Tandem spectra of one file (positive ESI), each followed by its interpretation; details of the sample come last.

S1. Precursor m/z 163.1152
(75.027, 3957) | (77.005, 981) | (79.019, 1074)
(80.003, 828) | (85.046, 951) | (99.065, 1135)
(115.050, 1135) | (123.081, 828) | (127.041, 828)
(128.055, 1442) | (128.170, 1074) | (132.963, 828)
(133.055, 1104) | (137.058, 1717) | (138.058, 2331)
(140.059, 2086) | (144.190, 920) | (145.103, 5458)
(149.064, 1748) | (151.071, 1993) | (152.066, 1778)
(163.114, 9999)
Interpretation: Likely formula C8H18OS ([M+H]+, ion C8H19OS+). It comes off at 247 s.

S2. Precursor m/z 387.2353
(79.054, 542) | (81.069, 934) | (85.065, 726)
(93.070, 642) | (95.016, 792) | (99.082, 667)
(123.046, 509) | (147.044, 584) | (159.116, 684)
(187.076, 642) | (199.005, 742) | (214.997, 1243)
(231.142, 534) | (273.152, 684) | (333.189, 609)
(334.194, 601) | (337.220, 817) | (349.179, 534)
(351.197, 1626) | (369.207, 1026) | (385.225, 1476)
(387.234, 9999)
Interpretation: Low-mass fragments fit 159.116 C12H15+, 93.070 C7H9+, 85.065 C5H9O+, 81.069 C6H9+, 79.054 C6H7+. Formula: undetermined. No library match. It comes off at 247 s.

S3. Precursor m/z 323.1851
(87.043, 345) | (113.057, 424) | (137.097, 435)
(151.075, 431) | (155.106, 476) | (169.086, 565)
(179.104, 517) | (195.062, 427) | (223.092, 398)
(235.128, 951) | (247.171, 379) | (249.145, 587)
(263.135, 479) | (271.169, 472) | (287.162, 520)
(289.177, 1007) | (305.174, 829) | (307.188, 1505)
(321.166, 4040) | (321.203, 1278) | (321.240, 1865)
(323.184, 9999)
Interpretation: Tentative composition C18H27O5+. It comes off at 248 s.

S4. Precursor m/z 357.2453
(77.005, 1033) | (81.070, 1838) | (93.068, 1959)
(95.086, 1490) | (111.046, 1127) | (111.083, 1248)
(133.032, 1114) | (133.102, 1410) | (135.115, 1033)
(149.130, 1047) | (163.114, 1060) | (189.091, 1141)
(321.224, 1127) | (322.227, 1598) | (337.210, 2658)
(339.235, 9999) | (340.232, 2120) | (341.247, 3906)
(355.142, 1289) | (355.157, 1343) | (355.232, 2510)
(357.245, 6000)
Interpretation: Neutral losses: H2O to 339.235, 2 H2O to 321.224. Low-mass fragments fit 133.102 C10H13+, 95.086 C7H11+, 81.070 C6H9+. Formula: undetermined. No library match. It comes off at 248 s.

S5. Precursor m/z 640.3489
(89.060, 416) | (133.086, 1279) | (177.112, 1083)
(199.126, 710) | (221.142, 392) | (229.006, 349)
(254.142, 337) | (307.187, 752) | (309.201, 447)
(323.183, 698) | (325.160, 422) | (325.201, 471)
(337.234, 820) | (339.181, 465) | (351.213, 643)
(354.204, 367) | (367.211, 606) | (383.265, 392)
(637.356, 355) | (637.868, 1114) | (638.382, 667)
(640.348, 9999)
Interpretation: Tentative composition C29H55NO12P+. This spectrum alone may not be enough to confirm it. Confidence 0.55. It comes off at 249 s.
Assigned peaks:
m/z 640.348 C29H55NO12P+ precursor
m/z 367.211 C20H31O6+
m/z 354.204 C15H33NO6P+
m/z 339.181 C18H27O6+
m/z 325.201 C18H29O5+
m/z 323.183 C18H27O5+
m/z 221.142 C13H19NO2+•
m/z 177.112 C8H17O4+
m/z 133.086 C6H13O3+
m/z 89.060 C4H9O2+
Chance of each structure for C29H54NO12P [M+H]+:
9% CCCCCC=CCC=CCCCCCCCC(=O)OC(CO)COP(=O)(O)OCCNCC1(O)OCC(O)C(O)C1O
7% CCCCCC=CCC=CCCCCCCCC(=O)OCC(O)COP(=O)(O)OCCNCC1(O)OCC(O)C(O)C1O
4% Hexosyl LPE 18:2, CCCCCC=CCC=CCCCCCCCC(=O)OC(CO)COP(=O)(O)OCCNC1OC(CO)C(O)C(O)C1O
80% other

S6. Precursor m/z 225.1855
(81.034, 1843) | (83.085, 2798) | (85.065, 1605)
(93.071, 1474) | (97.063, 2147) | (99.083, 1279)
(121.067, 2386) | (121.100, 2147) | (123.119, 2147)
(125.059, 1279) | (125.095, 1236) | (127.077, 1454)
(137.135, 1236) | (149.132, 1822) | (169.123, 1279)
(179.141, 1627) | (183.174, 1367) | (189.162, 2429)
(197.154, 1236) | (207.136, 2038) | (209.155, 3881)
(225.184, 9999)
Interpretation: Tentative composition C14H25O2+. This spectrum alone may not be enough to confirm it. It comes off at 249 s.

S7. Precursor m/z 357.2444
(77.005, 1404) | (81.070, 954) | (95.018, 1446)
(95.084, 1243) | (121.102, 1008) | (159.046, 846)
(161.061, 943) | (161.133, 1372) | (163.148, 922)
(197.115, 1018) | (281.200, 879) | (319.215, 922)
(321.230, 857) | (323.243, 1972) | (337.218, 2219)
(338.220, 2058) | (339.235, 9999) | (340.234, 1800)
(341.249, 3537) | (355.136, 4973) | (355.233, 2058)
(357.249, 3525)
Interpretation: Tentative composition C23H33O3+. A better scan would help confirm this. It comes off at 249 s.

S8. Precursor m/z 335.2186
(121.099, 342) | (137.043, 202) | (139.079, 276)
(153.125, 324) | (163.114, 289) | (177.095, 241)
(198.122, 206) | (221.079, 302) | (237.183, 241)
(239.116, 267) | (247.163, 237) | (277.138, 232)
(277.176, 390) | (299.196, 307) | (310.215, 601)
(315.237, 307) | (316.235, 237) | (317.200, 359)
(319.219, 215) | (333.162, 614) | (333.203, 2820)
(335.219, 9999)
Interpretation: Tentative composition C18H32NaO4+. It comes off at 250 s.

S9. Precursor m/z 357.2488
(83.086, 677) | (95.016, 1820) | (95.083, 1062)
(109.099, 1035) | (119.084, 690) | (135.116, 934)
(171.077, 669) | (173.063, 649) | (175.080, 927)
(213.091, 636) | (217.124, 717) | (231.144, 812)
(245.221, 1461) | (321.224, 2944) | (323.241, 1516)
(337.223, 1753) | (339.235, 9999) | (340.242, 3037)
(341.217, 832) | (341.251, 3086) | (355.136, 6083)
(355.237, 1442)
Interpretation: Low-mass fragments fit 135.116 C10H15+, 83.086 C6H11+. Formula: undetermined. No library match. It comes off at 251 s.

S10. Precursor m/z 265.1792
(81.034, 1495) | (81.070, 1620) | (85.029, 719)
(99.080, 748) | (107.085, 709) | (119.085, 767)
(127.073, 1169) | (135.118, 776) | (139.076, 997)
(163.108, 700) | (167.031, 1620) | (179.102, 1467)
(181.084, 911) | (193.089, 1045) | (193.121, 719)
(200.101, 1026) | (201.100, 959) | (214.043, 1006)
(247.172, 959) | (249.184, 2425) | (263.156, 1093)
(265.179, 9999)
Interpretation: Ion formula C16H25O3+; adduct and structure open. It comes off at 251 s.

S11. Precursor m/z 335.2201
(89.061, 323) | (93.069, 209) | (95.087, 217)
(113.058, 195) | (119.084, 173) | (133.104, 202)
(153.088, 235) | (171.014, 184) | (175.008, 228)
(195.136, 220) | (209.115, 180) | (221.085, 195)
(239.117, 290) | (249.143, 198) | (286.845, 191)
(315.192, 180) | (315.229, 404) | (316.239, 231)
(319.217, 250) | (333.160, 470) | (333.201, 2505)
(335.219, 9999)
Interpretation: Tentative composition C18H32NaO4+. A better scan would help confirm this. It comes off at 251 s.

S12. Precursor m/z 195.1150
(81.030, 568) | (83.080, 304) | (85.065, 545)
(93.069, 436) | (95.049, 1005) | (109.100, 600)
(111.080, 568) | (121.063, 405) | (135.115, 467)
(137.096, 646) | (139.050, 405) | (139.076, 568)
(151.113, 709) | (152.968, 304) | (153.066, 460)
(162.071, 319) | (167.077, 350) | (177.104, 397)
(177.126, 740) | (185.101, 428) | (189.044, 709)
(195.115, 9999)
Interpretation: Neutral losses: H2O to 177.104. Low-mass fragments fit 85.065 C5H9O+. Formula: undetermined. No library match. It comes off at 251 s.

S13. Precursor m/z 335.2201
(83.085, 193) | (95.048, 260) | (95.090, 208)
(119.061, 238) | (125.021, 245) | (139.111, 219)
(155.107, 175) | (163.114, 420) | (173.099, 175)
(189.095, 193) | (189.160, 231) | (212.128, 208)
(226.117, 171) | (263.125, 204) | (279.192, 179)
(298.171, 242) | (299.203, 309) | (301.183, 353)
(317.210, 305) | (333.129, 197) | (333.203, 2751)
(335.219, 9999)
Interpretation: Tentative composition C20H31O4+. A better scan would help confirm this. It comes off at 252 s.

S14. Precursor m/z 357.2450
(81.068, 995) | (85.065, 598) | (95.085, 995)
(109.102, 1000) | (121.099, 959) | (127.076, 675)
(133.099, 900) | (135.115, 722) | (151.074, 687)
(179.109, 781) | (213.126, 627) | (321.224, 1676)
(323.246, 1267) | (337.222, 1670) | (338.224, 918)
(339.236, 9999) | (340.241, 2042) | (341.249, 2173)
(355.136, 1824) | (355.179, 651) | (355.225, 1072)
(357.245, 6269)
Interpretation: Neutral losses: 2 H2O to 321.224. Low-mass fragments fit 127.076 C7H11O2+, 109.102 C8H13+, 95.085 C7H11+, 85.065 C5H9O+. Tentative formulas, best first: C20H37O3S+, score 0.25. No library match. It comes off at 252 s.

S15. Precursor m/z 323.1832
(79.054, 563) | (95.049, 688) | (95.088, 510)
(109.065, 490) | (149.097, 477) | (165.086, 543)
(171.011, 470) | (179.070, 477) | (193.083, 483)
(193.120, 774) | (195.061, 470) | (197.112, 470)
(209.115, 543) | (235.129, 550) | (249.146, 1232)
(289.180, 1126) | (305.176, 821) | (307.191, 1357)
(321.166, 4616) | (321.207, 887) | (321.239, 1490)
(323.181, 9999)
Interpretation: Low-mass fragments fit 109.065 C7H9O+, 79.054 C6H7+. Formula: undetermined. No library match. It comes off at 253 s.

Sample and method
Acquired on: maXis
Study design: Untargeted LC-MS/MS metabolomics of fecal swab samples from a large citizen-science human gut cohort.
Run type: blank
Dataset: AmericanGut3K dataset
Accession: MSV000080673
